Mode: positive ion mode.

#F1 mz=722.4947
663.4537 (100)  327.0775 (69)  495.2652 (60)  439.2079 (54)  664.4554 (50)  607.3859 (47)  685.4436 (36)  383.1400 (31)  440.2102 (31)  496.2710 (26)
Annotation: No confident match or formula. Observed at 9.3 min.

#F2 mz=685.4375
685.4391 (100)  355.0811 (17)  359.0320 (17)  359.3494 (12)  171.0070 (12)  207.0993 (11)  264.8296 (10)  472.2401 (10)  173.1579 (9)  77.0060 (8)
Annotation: Tentative composition C42H63NaO4P+. Another ion of the same compound would help confirm this. Observed at 9.3 min.

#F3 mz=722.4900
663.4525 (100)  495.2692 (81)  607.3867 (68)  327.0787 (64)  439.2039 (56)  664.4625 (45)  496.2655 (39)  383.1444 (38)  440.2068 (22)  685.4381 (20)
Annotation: Tentative composition C44H69NO5P+. Observed at 9.3 min.
Annotated peaks: 327.0787 C18H16O4P+ | 439.2039 C26H32O4P+ | 495.2692 C30H40O4P+ | 663.4525 C42H64O4P+ loss of C2H5NO | 664.4625 C42H65O4P+•

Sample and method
Mass spectrometer: maXis
Run type: blank
Data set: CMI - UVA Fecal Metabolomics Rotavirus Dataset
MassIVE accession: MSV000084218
